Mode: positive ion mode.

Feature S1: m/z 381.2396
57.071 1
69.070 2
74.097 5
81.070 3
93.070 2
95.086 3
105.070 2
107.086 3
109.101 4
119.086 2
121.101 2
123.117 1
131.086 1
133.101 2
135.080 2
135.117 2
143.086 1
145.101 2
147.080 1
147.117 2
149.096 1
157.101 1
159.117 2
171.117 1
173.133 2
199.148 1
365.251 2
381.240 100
Ion C23H34NaO3+, likely [M+Na]+ of C23H34O3; structure open. This ion alone may not settle the call. Confidence 0.85. Observed at 9.4 min.
Assigned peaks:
  57.071 C4H9+
  69.070 C5H9+
  81.070 C6H9+
  93.070 C7H9+
  95.086 C7H11+
  105.070 C8H9+
  107.086 C8H11+
  109.101 C8H13+
  119.086 C9H11+
  123.117 C9H15+
  131.086 C10H11+
  135.080 C9H11O+
  135.117 C10H15+
  143.086 C11H11+
  145.101 C11H13+
  147.080 C10H11O+
  147.117 C11H15+
  149.096 C10H13O+
  157.101 C12H13+
  159.117 C12H15+
  171.117 C13H15+
  173.133 C13H17+
  199.148 C15H19+
  381.240 C23H34NaO3+ (precursor)

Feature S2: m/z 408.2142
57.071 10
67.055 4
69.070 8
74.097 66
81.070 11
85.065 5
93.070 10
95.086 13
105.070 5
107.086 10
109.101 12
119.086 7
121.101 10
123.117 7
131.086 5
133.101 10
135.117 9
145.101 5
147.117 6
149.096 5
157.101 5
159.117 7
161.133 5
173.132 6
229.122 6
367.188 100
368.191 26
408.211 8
Low-mass fragments fit 173.132 C13H17+, 159.117 C12H15+, 147.117 C11H15+, 145.101 C11H13+, 135.117 C10H15+, 123.117 C9H15+, 119.086 C9H11+, 109.101 C8H13+, 107.086 C8H11+, 105.070 C8H9+, 95.086 C7H11+, 93.070 C7H9+, 81.070 C6H9+. Observed at 9.4 min.

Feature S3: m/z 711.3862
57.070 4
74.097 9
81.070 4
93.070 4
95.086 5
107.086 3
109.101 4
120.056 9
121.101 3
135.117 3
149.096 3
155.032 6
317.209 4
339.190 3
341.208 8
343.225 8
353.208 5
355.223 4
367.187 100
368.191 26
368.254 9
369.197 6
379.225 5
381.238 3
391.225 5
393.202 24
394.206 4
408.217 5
Low-mass fragments fit 120.056 C6H6N3+, 95.086 C7H11+, 74.097 C4H12N+. Observed at 9.4 min.

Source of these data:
Source given for the study: environmental samples
Acquired on: Q Exactive HF
Preparation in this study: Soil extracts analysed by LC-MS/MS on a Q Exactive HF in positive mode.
Material: forest soil
Setting: forest
Method: positive mode LC-MS/MS, Q Exactive HF
Study: Tuebingen Forest Soil Meta-Metabolome
MassIVE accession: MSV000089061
